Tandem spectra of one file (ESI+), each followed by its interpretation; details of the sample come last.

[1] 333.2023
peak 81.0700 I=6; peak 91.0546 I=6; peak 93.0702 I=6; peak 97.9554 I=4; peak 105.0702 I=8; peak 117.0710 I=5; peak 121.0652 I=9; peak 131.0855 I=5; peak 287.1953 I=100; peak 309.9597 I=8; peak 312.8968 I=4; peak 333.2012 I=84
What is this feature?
Small ions: 131.0855 C10H11+, 121.0652 C8H9O+, 105.0702 C8H9+, 93.0702 C7H9+, 91.0546 C7H7+, 81.0700 C6H9+. It comes off at 5.8 min.

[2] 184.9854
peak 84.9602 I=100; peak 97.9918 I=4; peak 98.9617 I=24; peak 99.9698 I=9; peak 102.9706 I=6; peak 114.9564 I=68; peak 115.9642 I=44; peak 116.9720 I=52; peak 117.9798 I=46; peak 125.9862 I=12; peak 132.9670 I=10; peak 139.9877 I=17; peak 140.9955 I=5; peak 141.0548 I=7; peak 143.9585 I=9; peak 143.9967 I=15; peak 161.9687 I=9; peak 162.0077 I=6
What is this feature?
Likely inorganic or metal-containing ion. It comes off at 5.9 min.

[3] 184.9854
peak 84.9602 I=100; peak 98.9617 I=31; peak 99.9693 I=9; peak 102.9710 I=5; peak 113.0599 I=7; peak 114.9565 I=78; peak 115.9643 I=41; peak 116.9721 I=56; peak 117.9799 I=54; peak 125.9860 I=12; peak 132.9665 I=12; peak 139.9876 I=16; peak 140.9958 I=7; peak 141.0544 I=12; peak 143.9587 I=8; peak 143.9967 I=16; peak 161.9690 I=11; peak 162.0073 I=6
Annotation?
Likely inorganic or metal-containing ion. It comes off at 6.0 min.

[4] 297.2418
peak 81.0703 I=52 [C6H9+]; peak 83.0860 I=28 [C6H11+]; peak 87.0444 I=34 [C4H7O2+]; peak 93.0702 I=29 [C7H9+]; peak 95.0859 I=62 [C7H11+]; peak 97.1016 I=33 [C7H13+]; peak 107.0859 I=25 [C8H11+]; peak 109.1016 I=29 [C8H13+]; peak 121.1012 I=75 [C9H13+]; peak 135.1168 I=57 [C10H15+]; peak 149.1327 I=23 [C11H17+]; peak 158.9277 I=30; peak 186.9230 I=29; peak 214.9171 I=43; peak 232.9277 I=100; peak 233.2258 I=40 [C17H29+ (loss of CH2O2 + H2O)]; peak 251.2362 I=25; peak 269.2470 I=34 [C17H33O2+ (loss of CO)]
Which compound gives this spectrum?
Composition C18H33O3+; not identified further. It comes off at 6.1 min.

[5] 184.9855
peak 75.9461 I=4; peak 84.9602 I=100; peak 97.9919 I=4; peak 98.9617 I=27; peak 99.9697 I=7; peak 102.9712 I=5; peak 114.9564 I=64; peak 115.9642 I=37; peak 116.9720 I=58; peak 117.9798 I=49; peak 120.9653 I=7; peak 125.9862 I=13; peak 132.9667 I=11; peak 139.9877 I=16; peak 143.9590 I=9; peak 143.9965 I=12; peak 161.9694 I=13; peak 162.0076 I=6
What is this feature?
Likely inorganic or metal-containing ion. It comes off at 6.2 min.

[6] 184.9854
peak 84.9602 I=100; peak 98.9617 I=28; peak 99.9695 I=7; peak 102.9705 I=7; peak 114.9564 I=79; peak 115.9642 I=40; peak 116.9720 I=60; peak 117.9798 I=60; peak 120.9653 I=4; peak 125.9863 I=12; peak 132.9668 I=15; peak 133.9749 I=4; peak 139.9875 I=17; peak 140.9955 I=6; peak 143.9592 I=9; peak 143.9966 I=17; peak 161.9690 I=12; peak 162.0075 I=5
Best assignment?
Likely inorganic or metal-containing ion. It comes off at 6.3 min.

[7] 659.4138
peak 121.0649 I=7 [C8H9O+]; peak 161.8731 I=4; peak 233.2675 I=5; peak 311.2191 I=17 [C16H32NaO4+]; peak 371.1825 I=36 [C20H28NaO5+]; peak 373.1974 I=7; peak 389.1955 I=6; peak 622.8702 I=6; peak 659.4108 I=100 [precursor]
What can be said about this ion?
Tentative composition C36H60NaO9+. A better scan would help confirm this. It comes off at 6.4 min.

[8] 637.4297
peak 79.0547 I=13 [C6H7+]; peak 91.0547 I=12 [C7H7+]; peak 93.0703 I=21 [C7H9+]; peak 95.0859 I=10 [C7H11+]; peak 105.0702 I=13 [C8H9+]; peak 107.0496 I=13 [C7H7O+]; peak 121.0649 I=100 [C8H9O+]; peak 131.0856 I=18 [C10H11+]; peak 145.1010 I=13 [C11H13+]; peak 149.0596 I=46 [C9H9O2+]; peak 149.0964 I=22 [C10H13O+]; peak 163.0750 I=31 [C10H11O2+]; peak 167.0705 I=17 [C9H11O3+]; peak 169.1012 I=12 [C13H13+]; peak 187.1114 I=15 [C13H15O+]; peak 215.1067 I=18 [C14H15O2+]; peak 219.1015 I=10 [C13H15O3+]; peak 233.1169 I=12 [C14H17O3+]
Best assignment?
Tentative composition C36H61O9+. A better scan would help confirm this. It comes off at 6.4 min.

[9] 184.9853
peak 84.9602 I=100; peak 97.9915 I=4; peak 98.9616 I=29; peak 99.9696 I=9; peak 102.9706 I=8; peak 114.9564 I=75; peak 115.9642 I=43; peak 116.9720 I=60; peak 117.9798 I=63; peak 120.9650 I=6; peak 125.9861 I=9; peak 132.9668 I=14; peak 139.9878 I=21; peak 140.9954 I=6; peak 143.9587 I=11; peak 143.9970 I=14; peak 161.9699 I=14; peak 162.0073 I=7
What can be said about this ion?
Likely inorganic or metal-containing ion. It comes off at 6.4 min.

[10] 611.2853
peak 119.1005 I=2; peak 179.8069 I=2; peak 217.0187 I=2; peak 310.0072 I=3; peak 310.2917 I=2; peak 407.2218 I=3 [C26H31O4+]; peak 421.2395 I=9; peak 451.2156 I=6 [C30H29NO3+•]; peak 465.2297 I=10 [C29H29N4O2+]; peak 465.6889 I=2; peak 537.2537 I=3 [C34H35NO5+•]; peak 538.2573 I=19 [C32H34N4O4+•]; peak 551.2644 I=3 [C33H35N4O4+ (loss of C2H4O2)]; peak 565.2809 I=6 [C34H37N4O4+ (loss of CH2O2)]; peak 567.2947 I=30; peak 611.2851 I=100 [precursor]
What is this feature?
C35H39N4O6+; most likely C35H38N4O6 as [M+H]+. No structure assigned. Class: Tetrapyrroles and derivatives. It comes off at 6.4 min.
Candidates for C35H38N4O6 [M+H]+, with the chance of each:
  0.06 CCC1=C(C)C2=NC1=CC1=NC(=C(CC(=O)OC)C3=NC(=CC4=NC(=C2)C(CC)=C4C)C(C)C3CCC(=O)O)C(C(=O)O)=C1C (in silico)
  0.06 CCC1c2cc3[nH]c4c(c3C)C(=O)C(C(=O)O)c4c3nc(cc4[nH]c(cc(n2)C1C)c(C(C)=O)c4C)C(C)C3CCC(=O)OC
  0.88 none of these

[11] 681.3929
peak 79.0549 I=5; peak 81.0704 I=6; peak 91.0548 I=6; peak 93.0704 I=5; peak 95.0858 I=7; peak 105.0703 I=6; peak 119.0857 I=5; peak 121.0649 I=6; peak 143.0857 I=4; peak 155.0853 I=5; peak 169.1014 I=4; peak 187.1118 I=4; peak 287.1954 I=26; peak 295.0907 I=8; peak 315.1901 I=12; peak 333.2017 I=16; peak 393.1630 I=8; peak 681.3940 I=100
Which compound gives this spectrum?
Small ions: 169.1014 C13H13+, 155.0853 C12H11+, 143.0857 C11H11+, 121.0649 C8H9O+, 119.0857 C9H11+, 105.0703 C8H9+, 95.0858 C7H11+, 93.0704 C7H9+, 91.0548 C7H7+, 81.0704 C6H9+, 79.0549 C6H7+. It comes off at 6.5 min.

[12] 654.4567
peak 79.0547 I=44 [C6H7+]; peak 81.0704 I=76 [C6H9+]; peak 91.0546 I=66 [C7H7+]; peak 93.0702 I=50 [C7H9+]; peak 95.0859 I=100 [C7H11+]; peak 105.0701 I=67 [C8H9+]; peak 107.0493 I=40 [C7H7O+]; peak 119.0857 I=57 [C9H11+]; peak 121.0650 I=68 [C8H9O+]; peak 123.0804 I=52 [C8H11O+]; peak 131.0855 I=64 [C10H11+]; peak 143.0855 I=41 [C11H11+]; peak 145.1012 I=56 [C11H13+]; peak 149.0961 I=51 [C10H13O+]; peak 155.0852 I=53 [C12H11+]; peak 169.1009 I=56 [C13H13+]; peak 187.1114 I=54 [C13H15O+]; peak 215.1067 I=51 [C14H15O2+]
What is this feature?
Tentative composition C36H64NO9+. This ion alone may not settle the call. It comes off at 6.5 min.

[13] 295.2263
peak 79.0549 I=31 [C6H7+]; peak 81.0339 I=24 [C5H5O+]; peak 81.0704 I=52 [C6H9+]; peak 90.9771 I=100; peak 91.0546 I=22 [C7H7+]; peak 93.0702 I=51 [C7H9+]; peak 95.0496 I=39 [C6H7O+]; peak 95.0859 I=36 [C7H11+]; peak 105.0702 I=31 [C8H9+]; peak 107.0857 I=37 [C8H11+]; peak 109.1013 I=22 [C8H13+]; peak 133.1011 I=28 [C10H13+]; peak 147.1165 I=27 [C11H15+]; peak 149.1324 I=19 [C11H17+]; peak 151.1117 I=29 [C10H15O+]; peak 158.9640 I=46; peak 161.1325 I=31 [C12H17+]; peak 277.2157 I=85
Best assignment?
Composition C18H31O3+; not identified further. It comes off at 6.6 min.

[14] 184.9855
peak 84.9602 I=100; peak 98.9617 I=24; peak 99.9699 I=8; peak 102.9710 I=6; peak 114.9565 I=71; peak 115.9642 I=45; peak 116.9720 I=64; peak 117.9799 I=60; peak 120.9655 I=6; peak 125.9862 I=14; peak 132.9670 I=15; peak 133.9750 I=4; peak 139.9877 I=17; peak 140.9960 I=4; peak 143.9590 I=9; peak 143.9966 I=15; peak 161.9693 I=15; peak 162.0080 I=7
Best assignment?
Likely inorganic or metal-containing ion. It comes off at 6.6 min.

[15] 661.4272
peak 79.0552 I=1; peak 135.0417 I=2; peak 207.0629 I=3 [C9H12NaO4+]; peak 207.1354 I=2; peak 273.1094 I=8 [C14H18NaO4+]; peak 291.1200 I=4 [C14H20NaO5+]; peak 293.2099 I=3 [C16H30NaO3+]; peak 311.2195 I=2; peak 324.0363 I=1; peak 355.1927 I=1; peak 372.1868 I=1; peak 373.1976 I=16; peak 375.2156 I=2; peak 391.2085 I=60 [C20H32NaO6+]; peak 393.2243 I=1; peak 422.8829 I=1; peak 617.4380 I=2; peak 661.4276 I=100 [precursor]
Annotation?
Tentative composition C36H62NaO9+. It comes off at 6.7 min.

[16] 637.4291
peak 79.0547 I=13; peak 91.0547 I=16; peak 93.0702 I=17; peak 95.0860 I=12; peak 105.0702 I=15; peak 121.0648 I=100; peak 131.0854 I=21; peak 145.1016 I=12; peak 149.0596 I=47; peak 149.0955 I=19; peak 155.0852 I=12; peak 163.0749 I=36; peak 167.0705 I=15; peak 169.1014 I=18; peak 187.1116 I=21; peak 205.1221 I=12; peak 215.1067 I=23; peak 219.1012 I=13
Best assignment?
Small ions: 169.1014 C13H13+, 145.1016 C11H13+, 131.0854 C10H11+, 121.0648 C8H9O+, 105.0702 C8H9+, 95.0860 C7H11+, 93.0702 C7H9+, 91.0547 C7H7+, 79.0547 C6H7+. It comes off at 6.7 min.

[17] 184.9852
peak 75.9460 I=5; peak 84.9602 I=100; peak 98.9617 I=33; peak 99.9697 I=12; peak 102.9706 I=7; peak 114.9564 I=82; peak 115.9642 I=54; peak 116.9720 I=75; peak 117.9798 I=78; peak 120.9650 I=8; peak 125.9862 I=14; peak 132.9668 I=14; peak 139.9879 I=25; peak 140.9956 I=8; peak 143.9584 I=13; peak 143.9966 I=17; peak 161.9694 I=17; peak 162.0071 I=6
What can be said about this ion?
Likely inorganic or metal-containing ion. It comes off at 6.8 min.

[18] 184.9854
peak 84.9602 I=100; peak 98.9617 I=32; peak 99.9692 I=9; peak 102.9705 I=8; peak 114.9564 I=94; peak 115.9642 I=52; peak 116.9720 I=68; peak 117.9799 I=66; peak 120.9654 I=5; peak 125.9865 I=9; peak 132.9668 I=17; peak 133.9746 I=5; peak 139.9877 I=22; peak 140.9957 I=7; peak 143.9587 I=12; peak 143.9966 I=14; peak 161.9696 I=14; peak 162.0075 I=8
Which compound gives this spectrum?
Likely inorganic or metal-containing ion. It comes off at 6.9 min.

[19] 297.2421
peak 81.0703 I=51 [C6H9+]; peak 87.0445 I=22 [C4H7O2+]; peak 93.0704 I=28 [C7H9+]; peak 95.0860 I=44 [C7H11+]; peak 97.1014 I=20 [C7H13+]; peak 107.0859 I=20 [C8H11+]; peak 109.1014 I=22 [C8H13+]; peak 121.1014 I=50 [C9H13+]; peak 135.1169 I=42 [C10H15+]; peak 149.1327 I=20 [C11H17+]; peak 158.9280 I=33; peak 186.9228 I=21; peak 214.9169 I=47; peak 232.9277 I=100; peak 233.2265 I=26 [C17H29+ (loss of CH2O2 + H2O)]; peak 250.9389 I=25; peak 269.2474 I=29 [C17H33O2+ (loss of CO)]; peak 297.2409 I=27 [precursor]
Which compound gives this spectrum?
Composition C18H33O3+; not identified further. It comes off at 7.0 min.

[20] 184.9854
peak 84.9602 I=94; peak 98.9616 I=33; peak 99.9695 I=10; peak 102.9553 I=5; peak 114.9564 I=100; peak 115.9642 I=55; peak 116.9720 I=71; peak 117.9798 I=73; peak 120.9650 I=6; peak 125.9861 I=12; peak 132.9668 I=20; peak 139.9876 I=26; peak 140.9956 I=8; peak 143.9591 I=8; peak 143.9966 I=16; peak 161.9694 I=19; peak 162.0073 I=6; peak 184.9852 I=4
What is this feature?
Likely inorganic or metal-containing ion. It comes off at 7.0 min.

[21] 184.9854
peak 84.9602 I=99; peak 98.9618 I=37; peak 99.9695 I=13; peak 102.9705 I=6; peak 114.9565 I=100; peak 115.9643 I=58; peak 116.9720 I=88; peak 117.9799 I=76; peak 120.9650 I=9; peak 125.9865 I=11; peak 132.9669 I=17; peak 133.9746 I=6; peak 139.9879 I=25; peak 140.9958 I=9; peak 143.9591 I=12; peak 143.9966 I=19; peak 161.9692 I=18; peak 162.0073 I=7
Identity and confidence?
Likely inorganic or metal-containing ion. It comes off at 7.1 min.

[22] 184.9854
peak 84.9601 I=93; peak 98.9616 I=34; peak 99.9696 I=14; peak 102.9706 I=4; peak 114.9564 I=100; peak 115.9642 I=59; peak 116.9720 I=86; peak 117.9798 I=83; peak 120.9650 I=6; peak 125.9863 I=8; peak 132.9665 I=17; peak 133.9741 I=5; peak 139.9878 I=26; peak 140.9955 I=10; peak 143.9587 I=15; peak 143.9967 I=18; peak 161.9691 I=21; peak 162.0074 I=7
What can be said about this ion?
Likely inorganic or metal-containing ion. It comes off at 7.3 min.

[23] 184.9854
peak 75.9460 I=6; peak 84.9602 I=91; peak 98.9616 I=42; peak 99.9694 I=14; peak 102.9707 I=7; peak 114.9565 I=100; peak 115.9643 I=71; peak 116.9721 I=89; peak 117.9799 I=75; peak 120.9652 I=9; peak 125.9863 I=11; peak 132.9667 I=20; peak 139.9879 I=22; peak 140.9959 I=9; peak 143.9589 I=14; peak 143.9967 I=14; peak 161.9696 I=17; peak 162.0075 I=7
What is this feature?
Likely inorganic or metal-containing ion. It comes off at 7.4 min.

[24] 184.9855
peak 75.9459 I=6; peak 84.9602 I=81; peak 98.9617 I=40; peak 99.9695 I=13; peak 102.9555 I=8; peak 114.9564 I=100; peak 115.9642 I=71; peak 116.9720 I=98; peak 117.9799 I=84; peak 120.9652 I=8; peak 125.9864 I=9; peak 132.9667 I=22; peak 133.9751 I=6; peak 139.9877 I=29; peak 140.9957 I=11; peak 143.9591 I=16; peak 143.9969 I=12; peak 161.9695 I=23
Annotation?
Likely inorganic or metal-containing ion. It comes off at 7.5 min.

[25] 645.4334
peak 125.0276 I=5; peak 161.1167 I=5 [C8H17O3+]; peak 259.1313 I=21 [C14H20NaO3+]; peak 273.0060 I=5; peak 311.2185 I=26; peak 357.2031 I=100 [C20H30NaO4+]; peak 375.2147 I=13 [C20H32NaO5+]; peak 437.2183 I=4; peak 569.8414 I=5; peak 645.4324 I=79 [precursor]
What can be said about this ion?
Tentatively CCCCCCCCCCCCC(=O)OC(CO)COC(=O)CCCC=CCC1C(=O)CC(O)C1C=CC(O)CCCCC or a related isomer (C36H62O8, [M+Na]+). Class: Fatty Acyls. It comes off at 7.7 min.

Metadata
Organism: Stachytarpheta cayennensis
Mass spectrometer: Q Exactive
Latitude and longitude as deposited: 21.65 N, 158.07 W
Material: plant
Extract: methanol-water (4:1)
Method: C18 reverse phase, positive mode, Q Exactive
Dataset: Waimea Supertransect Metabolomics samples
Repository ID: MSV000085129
